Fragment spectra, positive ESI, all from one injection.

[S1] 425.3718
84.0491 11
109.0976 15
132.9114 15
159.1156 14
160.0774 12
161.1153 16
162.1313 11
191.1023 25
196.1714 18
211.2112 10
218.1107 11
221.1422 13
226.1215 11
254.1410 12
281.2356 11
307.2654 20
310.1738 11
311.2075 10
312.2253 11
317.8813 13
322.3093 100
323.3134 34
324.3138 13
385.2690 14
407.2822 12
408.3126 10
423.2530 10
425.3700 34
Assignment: Best ion formula, uncertain: C25H49N2O3+. Retention 6.2 min.

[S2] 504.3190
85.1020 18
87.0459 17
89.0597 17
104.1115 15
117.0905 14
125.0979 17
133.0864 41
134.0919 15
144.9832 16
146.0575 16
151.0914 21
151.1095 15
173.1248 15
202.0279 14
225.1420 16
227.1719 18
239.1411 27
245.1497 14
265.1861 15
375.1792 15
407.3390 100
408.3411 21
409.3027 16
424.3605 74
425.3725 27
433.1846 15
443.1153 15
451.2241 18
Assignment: Best ion formula, uncertain: C22H50NO9S+. A better scan would help confirm this. Retention 6.3 min.

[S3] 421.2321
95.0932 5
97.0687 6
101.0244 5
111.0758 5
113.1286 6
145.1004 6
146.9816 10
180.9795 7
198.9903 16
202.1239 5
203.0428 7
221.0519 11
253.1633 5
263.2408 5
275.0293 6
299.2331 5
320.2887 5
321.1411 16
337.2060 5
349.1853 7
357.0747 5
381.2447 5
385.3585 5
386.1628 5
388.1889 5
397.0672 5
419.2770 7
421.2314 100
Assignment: Tentatively Tri(butoxyethyl)phosphate, CCCCOCCOP(=O)(OCCOCCCC)OCCOCCCC (C18H39O7P, [M+Na]+). Retention 6.3 min.

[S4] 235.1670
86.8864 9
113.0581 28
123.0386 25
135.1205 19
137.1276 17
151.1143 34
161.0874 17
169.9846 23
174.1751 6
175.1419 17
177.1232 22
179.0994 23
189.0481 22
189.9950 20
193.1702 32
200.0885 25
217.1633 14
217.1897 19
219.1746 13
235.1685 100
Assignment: Best ion formula, uncertain: C15H23O2+. A better scan would help confirm this. Much of the strong signal is not assigned to this ion. Retention 6.1 min.

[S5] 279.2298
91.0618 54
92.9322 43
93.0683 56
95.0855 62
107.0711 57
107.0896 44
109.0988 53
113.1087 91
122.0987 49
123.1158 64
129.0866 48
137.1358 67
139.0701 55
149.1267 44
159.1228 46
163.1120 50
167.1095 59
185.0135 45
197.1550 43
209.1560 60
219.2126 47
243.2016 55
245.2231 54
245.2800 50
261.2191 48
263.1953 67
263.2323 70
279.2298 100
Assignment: Precursor loses H2O to 261.2191. Small ions: 123.1158 C9H15+. Retention 6.2 min.

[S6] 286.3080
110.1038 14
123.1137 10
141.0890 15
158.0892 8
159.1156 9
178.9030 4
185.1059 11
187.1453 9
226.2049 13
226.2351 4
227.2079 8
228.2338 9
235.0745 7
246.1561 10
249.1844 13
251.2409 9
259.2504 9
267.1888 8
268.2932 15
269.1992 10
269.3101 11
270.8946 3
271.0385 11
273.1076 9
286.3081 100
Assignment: Best ion formula, uncertain: C18H40NO+. A better scan would help confirm this. Retention 6.2 min.

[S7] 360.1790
95.0852 8 C7H11+
105.0352 21
106.0379 17
106.0518 6
107.0507 5
125.0956 8 C8H13O+
148.9910 6
151.0924 7
163.0752 100 C10H11O2+
164.0800 15
177.0994 6
179.0226 6
181.0898 8
217.1429 5 C11H21O4+
218.1429 6
227.0699 5 C14H11O3+
286.1136 5
293.7361 5
299.2504 5
322.3091 6
324.3394 7
340.3123 5
340.9287 6
343.1824 6
344.1556 5
348.1052 6
358.1875 6
358.2365 6
Assignment: Best ion formula, uncertain: C20H26NO5+. Retention 6.3 min.

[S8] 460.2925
76.0655 8
89.0596 9 C4H9O2+
107.1001 8
125.1224 8
133.0841 14
137.9451 10
157.0337 9 C3H9O7+
175.1026 8
195.1246 52 C11H17NO2+•
213.2122 8
261.7916 8
291.0915 8
305.1841 9
317.0136 8
317.1729 10
333.1955 8
344.2440 8 C18H34NO5+
353.1491 8
363.0158 8
363.0423 10
363.3088 100 C20H43O5+ (loss of H3NO3S)
364.3158 27
365.3142 10
379.1519 9
380.3377 41
395.3225 9
423.3880 10
457.3618 8
Assignment: Ion formula C20H46NO8S+; adduct and structure open. A better scan would help confirm this. Retention 6.2 min.

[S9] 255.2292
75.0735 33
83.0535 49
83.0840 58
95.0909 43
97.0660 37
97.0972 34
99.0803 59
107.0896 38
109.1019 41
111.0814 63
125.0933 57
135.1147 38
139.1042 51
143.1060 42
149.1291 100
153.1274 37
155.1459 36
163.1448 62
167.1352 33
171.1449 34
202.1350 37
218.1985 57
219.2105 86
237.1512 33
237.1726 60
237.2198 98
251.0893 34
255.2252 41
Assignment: Ion formula C16H31O2+; adduct and structure open. A better scan would help confirm this. Much of the strong signal is not assigned to this ion. Retention 6.2 min.

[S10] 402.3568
95.0871 4
97.1000 5 C7H13+
105.0384 4
129.0597 4
141.1315 5
145.1004 5 C11H13+
163.0791 14
191.1421 4
199.0708 9
220.2060 4
242.1924 4
249.1341 4
261.1486 5
264.2965 4
277.2062 4
277.2293 4
283.2618 100 C18H35O2+
284.2641 16
285.2703 4
299.1560 7
300.1666 5
301.2206 4
309.2850 4
354.7608 4
385.3195 4
400.2551 11
400.3335 16
402.3560 94 C23H48NO4+ precursor
Assignment: Best ion formula, uncertain: C23H48NO4+. Retention 6.3 min.

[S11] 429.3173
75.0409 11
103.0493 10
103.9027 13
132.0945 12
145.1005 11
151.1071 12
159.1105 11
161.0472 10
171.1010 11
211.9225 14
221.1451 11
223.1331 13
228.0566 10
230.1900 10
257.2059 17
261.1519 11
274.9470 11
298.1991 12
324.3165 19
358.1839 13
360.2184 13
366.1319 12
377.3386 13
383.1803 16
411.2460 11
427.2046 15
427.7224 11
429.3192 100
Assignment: Best ion formula, uncertain: C22H46NaO6+. Another ion of the same compound would help confirm this. Much of the strong signal is not assigned to this ion. Retention 6.3 min.

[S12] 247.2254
80.9240 13
89.0591 100
107.0697 89 C4H11O3+
141.1638 43 C10H21+
173.1351 16
189.0099 30
214.1624 12
215.1147 45
226.1333 30
235.1323 35
244.9567 14
Assignment: Best ion formula, uncertain: C14H31O3+. Retention 6.1 min.
Candidates for C14H30O3 [M+H]+, with the chance of each: 2-[2-(7-methylnonoxy)ethoxy]ethanol, CCC(C)CCCCCCOCCOCCO, p=0.16; 2-[2-(8-methylnonoxy)ethoxy]ethanol, CC(C)CCCCCCCOCCOCCO, p=0.06; 2-(2-decoxyethoxy)ethanol, CCCCCCCCCCOCCOCCO, p=0.04; not listed, p=0.74

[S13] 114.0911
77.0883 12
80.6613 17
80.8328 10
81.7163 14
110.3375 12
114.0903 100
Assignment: Ion formula C6H12NO+; adduct and structure open. A better scan would help confirm this. Retention 6.1 min.

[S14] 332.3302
91.0527 4
95.0542 3
103.0554 2
119.0859 66 C9H11+
120.0904 6
121.1015 2
137.0406 2
145.1627 2
164.1523 2
170.1921 2
184.0633 2
186.0997 2
191.8409 2
204.1298 3
212.2369 15 C14H30N+
213.2402 4
214.2453 6
240.1364 2
245.1060 2
262.1615 2
277.0275 2
294.2542 2
295.1141 2
295.3120 2
312.3303 3
313.2517 2
330.3389 4
332.3307 100 C23H42N+ precursor
Assignment: Likely Benzyl-dimethyl-tetradecylammonium, CCCCCCCCCCCCCC[N+](C)(C)Cc1ccccc1 or a close isomer (C23H42N, [M]+). Class: Benzene and substituted derivatives. A better scan would help confirm this. Retention 6.3 min.
Candidates for C23H42N [M]+, with the chance of each: Benzyl-dimethyl-tetradecylammonium, CCCCCCCCCCCCCC[N+](C)(C)Cc1ccccc1, p=0.90; not listed, p=0.10

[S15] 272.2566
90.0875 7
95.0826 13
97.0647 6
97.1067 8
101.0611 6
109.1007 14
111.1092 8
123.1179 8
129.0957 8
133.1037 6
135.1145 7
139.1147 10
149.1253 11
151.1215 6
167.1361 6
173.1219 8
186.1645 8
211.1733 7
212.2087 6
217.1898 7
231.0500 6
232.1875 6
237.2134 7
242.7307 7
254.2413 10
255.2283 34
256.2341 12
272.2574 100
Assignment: Best ion formula, uncertain: C16H34NO2+. Retention 6.2 min.

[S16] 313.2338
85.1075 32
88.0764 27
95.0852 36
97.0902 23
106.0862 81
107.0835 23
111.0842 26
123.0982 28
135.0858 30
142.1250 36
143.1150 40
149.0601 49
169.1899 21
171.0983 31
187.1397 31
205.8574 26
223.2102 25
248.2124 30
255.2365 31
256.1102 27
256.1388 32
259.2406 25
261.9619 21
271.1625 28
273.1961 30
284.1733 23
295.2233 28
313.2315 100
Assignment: Best ion formula, uncertain: C16H34NaO4+. Another ion of the same compound would help confirm this. Much of the strong signal is not assigned to this ion. Retention 6.1 min.

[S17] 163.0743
105.0342 80 C7H5O+ (loss of C3H6O)
106.0370 12
130.1369 11
144.0010 10
163.0743 100 C10H11O2+ precursor
Assignment: C10H11O2+; most likely C10H10O2 as [M+H]+. No structure assigned. Retention 6.3 min.
Candidates for C10H10O2 [M+H]+, with the chance of each: Benzoylacetone, CC(=O)CC(=O)c1ccccc1, p=0.30; Allyl benzoate, C=CCOC(=O)c1ccccc1, p=0.12; 1-(7-methoxycyclohepta-1,3,4,6-tetraen-1-yl)ethanone, COC1=CC=C=CC=C1C(C)=O, p=0.10; not listed, p=0.48

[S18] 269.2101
85.1021 8 C6H13+
95.0846 42 C7H11+
97.1079 13
107.0841 15 C8H11+
109.1031 19
120.0887 8
121.1013 35 C9H13+
122.1056 9
123.1169 26 C9H15+
125.0958 10 C8H13O+
126.0625 8
131.0804 11
135.1174 35 C10H15+
136.1171 14
137.1303 10
139.0779 16
149.1317 16 C11H17+
169.1280 12
173.1315 9 C13H17+ (loss of C3H12O3)
205.1926 100
206.1983 14
215.1795 26 C16H23+ (loss of 3 H2O)
216.1825 11
223.2087 12
233.1884 46 C16H25O+ (loss of 2 H2O)
251.1985 16 C16H27O2+ (loss of H2O)
252.2007 20
269.2133 20 C16H29O3+ precursor
Assignment: Best ion formula, uncertain: C16H29O3+. A better scan would help confirm this. Retention 6.2 min.
Candidates for C16H28O3 [M+H]+, with the chance of each: 2-decyl-3,3a,4,6a-tetrahydro-2H-furo[2,3-b]furan-5-one, CCCCCCCCCCC1CC2CC(=O)OC2O1, p=0.12; not listed, p=0.88

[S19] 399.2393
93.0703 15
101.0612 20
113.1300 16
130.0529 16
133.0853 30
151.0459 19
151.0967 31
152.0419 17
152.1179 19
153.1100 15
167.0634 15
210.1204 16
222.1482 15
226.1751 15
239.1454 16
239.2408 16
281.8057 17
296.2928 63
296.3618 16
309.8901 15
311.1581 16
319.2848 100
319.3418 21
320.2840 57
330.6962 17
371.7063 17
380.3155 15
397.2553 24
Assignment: Best ion formula, uncertain: C18H39O7S+. Much of the strong signal is not assigned to this ion. Retention 6.1 min.

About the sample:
Sample origin: Homo sapiens
MS platform: maXis
Sample metadata: material: skin swab, palm; method: C18 reverse phase, ESI positive, maXis Impact HD; extract: ethanol-water (1:1); clinical group: healthy
Title: Forensic study, swabs of hands and objects, 80 volunteers.
Tags: Forensic, Objects, Human habitat, Hands, Skin, Swab
